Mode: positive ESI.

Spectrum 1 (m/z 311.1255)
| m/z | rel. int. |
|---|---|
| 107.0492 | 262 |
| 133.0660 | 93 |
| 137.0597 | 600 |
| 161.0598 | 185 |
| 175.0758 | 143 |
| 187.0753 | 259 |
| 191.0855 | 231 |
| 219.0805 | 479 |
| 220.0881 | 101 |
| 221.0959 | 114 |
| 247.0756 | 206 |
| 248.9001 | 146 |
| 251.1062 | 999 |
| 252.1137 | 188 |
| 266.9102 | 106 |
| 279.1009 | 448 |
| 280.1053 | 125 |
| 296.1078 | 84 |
By mass alone: 107.0492 C7H7O+. Formula candidates: C17H20NaO4+ (score 0.16, explains 64%). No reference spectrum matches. tR 2.6 min.

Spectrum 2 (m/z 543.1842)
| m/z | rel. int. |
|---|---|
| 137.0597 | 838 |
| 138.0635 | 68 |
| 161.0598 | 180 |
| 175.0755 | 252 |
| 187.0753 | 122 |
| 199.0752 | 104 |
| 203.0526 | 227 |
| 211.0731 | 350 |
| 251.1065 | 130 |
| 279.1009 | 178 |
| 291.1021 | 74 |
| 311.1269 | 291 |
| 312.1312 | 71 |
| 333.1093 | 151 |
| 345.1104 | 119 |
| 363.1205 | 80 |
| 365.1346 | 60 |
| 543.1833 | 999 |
Tentatively COc1cc(C2Oc3c(OC)cc(C=CCOC4OC(CO)C(O)C(O)C4O)cc3C2CO)ccc1O or a related isomer (C26H32O11, [M+Na]+). Estimated probability 0.52. tR 2.6 min.
Structure candidates for C26H32O11 [M+Na]+, most likely first: COc1cc(C2Oc3c(OC)cc(C=CCOC4OC(CO)C(O)C(O)C4O)cc3C2CO)ccc1O: 35%; Dehydrodiconiferyl alcohol 4-O-beta-D-glucopyranoside, COc1cc(C2Oc3c(OC)cc(C=CCO)cc3C2CO)ccc1OC1OC(CO)C(O)C(O)C1O: 8%; something else: 57%
Peak assignments: 137.0597 C8H9O2+; 161.0598 C10H9O2+; 175.0755 C11H11O2+; 187.0753 C12H11O2+; 199.0752 C13H11O2+; 203.0526 C6H12NaO6+; 211.0731 C12H12NaO2+; 251.1065 C17H15O2+; 279.1009 C18H15O3+; 291.1021 C19H15O3+; 333.1093 C19H18NaO4+; 345.1104 C20H18NaO4+; 363.1205 C20H20NaO5+; 365.1346 C20H22NaO5+; 543.1833 precursor

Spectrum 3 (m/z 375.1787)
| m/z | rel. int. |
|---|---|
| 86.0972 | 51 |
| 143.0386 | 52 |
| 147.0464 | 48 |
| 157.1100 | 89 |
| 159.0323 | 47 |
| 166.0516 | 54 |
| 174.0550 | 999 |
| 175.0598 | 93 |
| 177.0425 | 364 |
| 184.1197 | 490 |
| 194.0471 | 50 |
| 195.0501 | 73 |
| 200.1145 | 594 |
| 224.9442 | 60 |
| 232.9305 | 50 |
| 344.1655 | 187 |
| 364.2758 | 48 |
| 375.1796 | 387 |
Ion formula probably C17H23N6O4+. Estimated probability 0.51. tR 2.7 min.
Peak assignments: 86.0972 C5H12N+; 174.0550 C10H8NO2+; 177.0425 C9H7NO3+•; 184.1197 C7H14N5O+; 200.1145 C7H14N5O2+; 375.1796 precursor

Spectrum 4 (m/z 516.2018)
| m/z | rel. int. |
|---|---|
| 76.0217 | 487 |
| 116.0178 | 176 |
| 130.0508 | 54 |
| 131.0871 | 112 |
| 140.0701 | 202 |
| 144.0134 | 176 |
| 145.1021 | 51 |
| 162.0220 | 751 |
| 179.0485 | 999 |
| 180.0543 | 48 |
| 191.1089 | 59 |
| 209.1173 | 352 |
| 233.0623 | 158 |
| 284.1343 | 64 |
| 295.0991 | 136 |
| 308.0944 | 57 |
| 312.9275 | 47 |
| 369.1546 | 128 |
C22H34N3O9S+; most likely C22H33N3O9S as [M+H]+. No structure assigned. Estimated probability 0.88. tR 2.7 min.
Structure candidates for C22H33N3O9S [M+H]+, most likely first: CCC=CCC1C(=O)CC(SCC(NC(=O)CCC(N)C(=O)O)C(=O)NCC(=O)O)C1CC(=O)O (in silico): 6%; CCC=CC(SCC(NC(=O)CCC(N)C(=O)O)C(=O)NCC(=O)O)C1C(=O)CCC1CC(=O)O (in silico): 4%; something else: 90%
Peak assignments: 76.0217 C2H6NS+; 130.0508 C5H8NO3+; 140.0701 C7H10NO2+; 144.0134 CH6NO7+; 145.1021 C11H13+; 162.0220 C5H8NO3S+; 209.1173 C12H17O3+; 284.1343 C10H22NO8+; 295.0991 C15H19O4S+; 308.0944 C15H18NO4S+; 369.1546 C18H25O8+

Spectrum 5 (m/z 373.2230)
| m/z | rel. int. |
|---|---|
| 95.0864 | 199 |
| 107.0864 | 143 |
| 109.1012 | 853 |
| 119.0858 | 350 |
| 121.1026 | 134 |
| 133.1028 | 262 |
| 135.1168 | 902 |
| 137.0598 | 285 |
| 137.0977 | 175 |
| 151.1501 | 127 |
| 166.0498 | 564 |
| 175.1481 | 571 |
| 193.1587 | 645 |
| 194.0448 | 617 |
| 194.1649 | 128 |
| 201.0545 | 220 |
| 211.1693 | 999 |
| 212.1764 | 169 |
C19H33O7+; most likely C19H32O7 as [M+H]+. No structure assigned. Estimated probability 0.94. tR 2.7 min.
Structure candidates for C19H32O7 [M+H]+, most likely first: CC1=CC(=O)CC(C)(C)C1CCC(C)OC1OC(CO)C(O)C(O)C1O: 12%; something else: 88%
Peak assignments: 95.0864 C7H11+; 107.0864 C8H11+; 109.1012 C8H13+; 119.0858 C9H11+; 135.1168 C10H15+; 137.0598 C8H9O2+; 175.1481 C13H19+; 193.1587 C13H21O+; 201.0545 C12H9O3+; 211.1693 C13H23O2+

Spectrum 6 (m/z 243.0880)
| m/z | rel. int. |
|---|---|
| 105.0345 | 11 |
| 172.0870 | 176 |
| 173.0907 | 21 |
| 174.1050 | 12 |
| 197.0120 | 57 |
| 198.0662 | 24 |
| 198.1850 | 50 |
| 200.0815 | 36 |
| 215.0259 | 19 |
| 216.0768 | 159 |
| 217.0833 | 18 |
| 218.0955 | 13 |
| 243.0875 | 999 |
[M+H]+ of C12H10N4O2, probably lumichrome, Cc1cc2nc3[nH]c(=O)[nH]c(=O)c3nc2cc1C. Estimated probability 0.89. tR 2.7 min.
Structure candidates for C12H10N4O2 [M+H]+, most likely first: lumichrome, Cc1cc2nc3[nH]c(=O)[nH]c(=O)c3nc2cc1C: 89%; something else: 11%
Peak assignments: 105.0345 C7H5O+; 172.0870 C10H10N3+; 198.0662 C11H8N3O+; 200.0815 C11H10N3O+; 216.0768 C11H10N3O2+; 243.0875 precursor

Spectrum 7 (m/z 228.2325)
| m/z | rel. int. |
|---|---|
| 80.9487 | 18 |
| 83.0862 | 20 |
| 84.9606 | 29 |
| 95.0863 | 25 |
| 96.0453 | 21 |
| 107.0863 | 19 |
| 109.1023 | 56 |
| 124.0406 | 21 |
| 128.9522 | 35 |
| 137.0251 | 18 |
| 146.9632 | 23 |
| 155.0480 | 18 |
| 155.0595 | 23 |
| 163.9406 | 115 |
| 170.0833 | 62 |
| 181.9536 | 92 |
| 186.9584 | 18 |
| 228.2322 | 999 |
Ion formula probably C14H30NO+. tR 2.7 min.

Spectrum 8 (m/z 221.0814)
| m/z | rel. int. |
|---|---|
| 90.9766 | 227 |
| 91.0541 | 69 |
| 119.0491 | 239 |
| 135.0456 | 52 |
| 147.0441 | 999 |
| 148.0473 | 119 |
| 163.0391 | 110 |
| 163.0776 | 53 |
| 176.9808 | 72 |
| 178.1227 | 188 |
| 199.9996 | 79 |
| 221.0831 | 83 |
By mass alone: 91.0541 C7H7+. Formula candidates: C12H13O4+ (score 0.33, explains 37%). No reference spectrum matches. tR 2.7 min.

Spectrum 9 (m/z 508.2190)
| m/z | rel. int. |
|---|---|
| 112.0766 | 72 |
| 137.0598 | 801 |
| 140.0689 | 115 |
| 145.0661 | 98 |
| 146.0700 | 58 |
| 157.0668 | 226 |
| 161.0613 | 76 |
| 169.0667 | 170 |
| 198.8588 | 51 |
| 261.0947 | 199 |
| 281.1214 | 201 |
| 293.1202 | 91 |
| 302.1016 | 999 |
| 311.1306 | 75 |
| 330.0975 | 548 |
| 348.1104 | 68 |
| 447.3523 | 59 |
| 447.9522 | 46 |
Ion formula probably C25H34NO10+. A better scan would help confirm this. Estimated probability 0.71. tR 2.7 min.
Peak assignments: 137.0598 C8H9O2+; 302.1016 C16H16NO5+; 330.0975 C17H16NO6+

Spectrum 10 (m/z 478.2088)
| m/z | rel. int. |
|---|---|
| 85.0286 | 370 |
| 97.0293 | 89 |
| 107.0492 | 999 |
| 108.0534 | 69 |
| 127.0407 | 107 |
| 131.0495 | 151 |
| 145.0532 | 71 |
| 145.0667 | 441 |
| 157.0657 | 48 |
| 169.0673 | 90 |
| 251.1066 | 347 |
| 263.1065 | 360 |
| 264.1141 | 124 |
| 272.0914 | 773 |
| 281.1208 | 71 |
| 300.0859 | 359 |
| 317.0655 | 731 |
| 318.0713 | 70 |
By mass alone: 107.0492 C7H7O+, 85.0286 C4H5O2+. Formula: undetermined. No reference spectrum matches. tR 2.8 min.

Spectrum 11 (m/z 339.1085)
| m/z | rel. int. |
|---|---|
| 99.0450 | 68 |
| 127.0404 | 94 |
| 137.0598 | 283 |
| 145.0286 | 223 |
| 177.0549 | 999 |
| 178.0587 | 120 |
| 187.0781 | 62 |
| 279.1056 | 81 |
Ion formula C16H19O8+; adduct and structure open. A better scan would help confirm this. Estimated probability 0.95. tR 2.8 min.
Peak assignments: 99.0450 C5H7O2+; 137.0598 C8H9O2+; 145.0286 C9H5O2+; 177.0549 C10H9O3+

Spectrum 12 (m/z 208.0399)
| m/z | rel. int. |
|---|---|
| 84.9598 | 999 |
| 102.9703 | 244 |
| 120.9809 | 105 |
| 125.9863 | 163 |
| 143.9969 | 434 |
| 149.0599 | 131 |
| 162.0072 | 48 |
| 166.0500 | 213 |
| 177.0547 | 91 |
Probably not a sample metabolite as such: calcium adduct ion, CaC7H10N3O2+. A better scan would help confirm this. Estimated probability 0.77. tR 2.8 min.

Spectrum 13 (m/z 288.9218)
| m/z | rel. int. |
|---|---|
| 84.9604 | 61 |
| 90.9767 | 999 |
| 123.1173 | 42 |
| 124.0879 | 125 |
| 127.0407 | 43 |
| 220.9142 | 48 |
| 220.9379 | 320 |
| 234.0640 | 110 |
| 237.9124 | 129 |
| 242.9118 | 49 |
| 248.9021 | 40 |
Reads as inorganic or metal-containing ion. Estimated probability 0.80. tR 2.8 min.

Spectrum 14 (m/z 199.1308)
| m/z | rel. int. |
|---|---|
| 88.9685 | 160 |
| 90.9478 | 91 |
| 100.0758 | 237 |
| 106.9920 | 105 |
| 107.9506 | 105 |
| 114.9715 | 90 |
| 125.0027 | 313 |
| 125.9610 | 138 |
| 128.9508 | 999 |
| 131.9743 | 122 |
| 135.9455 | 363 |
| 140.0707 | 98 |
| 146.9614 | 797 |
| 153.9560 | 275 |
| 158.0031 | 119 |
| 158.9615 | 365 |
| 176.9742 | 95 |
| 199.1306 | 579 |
By mass alone: 140.0707 C7H10NO2+. Formula: undetermined. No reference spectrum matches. tR 2.8 min.

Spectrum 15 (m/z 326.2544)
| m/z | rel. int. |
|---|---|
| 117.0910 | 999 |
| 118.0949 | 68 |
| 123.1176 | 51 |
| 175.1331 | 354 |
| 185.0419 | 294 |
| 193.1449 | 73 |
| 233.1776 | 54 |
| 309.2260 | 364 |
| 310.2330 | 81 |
Tentatively PPG (5), CC(O)COC(C)COC(C)COC(C)COC(C)CO or a related isomer (C15H32O6, [M+NH4]+). Likely class: Organooxygen compounds. Estimated probability 0.55. tR 2.8 min.
Structure candidates for C15H32O6 [M+NH4]+, most likely first: PPG (5), CC(O)COC(C)COC(C)COC(C)COC(C)CO: 32%; OCCCOCCCOCCCOCCCOCCCO: 22%; CC(O)COCC(C)OCC(C)OCC(C)OCC(C)O (in silico): 6%; CC(O)COC(C)COCC(C)OCC(C)OCC(C)O: 4%; CC(O)COCC(C)OC(C)COCC(C)OC(C)CO: 3%; something else: 33%
Peak assignments: 117.0910 C6H13O2+; 123.1176 C9H15+; 175.1331 C9H19O3+; 309.2260 C15H33O6+

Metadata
Organism or sample type: Zea mays with Bacillus subtilis
Acquired on: Q-Exactive
Study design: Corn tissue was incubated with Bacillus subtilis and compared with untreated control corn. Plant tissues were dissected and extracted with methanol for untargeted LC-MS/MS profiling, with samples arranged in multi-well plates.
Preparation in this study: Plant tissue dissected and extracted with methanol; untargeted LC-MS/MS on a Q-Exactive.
Extract: methanol
Material: corn plant tissue
Treatment: Bacillus subtilis inoculation
Data set: Corn-Bacillus Interaction V
Tags: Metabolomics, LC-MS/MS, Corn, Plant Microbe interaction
